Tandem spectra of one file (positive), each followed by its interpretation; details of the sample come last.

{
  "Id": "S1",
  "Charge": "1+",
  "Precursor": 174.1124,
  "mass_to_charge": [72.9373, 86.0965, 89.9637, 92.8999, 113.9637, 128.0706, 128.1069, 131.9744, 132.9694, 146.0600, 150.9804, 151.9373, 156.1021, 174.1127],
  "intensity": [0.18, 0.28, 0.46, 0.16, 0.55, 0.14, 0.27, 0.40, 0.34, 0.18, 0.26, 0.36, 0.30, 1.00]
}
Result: Ion C8H16NO3+, likely [M+H]+ of C8H15NO3; structure open. Much of the strong signal is not assigned to this ion. Elutes at 101 s.

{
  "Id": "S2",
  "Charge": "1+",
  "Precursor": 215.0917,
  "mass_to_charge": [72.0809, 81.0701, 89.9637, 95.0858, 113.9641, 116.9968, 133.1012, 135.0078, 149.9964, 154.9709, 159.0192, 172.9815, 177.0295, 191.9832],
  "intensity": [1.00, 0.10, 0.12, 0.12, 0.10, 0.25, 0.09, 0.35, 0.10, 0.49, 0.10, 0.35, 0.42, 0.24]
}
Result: The ion is C10H15O5+. A better scan would help confirm this. Much of the strong signal is not assigned to this ion. Elutes at 101 s.

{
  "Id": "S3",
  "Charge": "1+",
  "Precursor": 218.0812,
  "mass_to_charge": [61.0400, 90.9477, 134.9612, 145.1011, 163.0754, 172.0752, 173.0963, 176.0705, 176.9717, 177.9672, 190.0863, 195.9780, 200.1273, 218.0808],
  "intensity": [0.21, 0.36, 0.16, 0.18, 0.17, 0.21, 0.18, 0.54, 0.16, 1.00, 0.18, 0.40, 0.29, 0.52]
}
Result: Best ion formula, uncertain: C12H12NO3+. Much of the strong signal is not assigned to this ion. Elutes at 100 s.

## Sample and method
MS platform: Q Exactive
Study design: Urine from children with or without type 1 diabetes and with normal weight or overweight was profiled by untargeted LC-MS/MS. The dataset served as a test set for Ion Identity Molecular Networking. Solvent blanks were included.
Run details: run type: blank; method: C18 RP-UHPLC, positive mode, Q Exactive
Dataset: IIN - Seed Urine Data
Keywords: Urine, Diabetes, Human
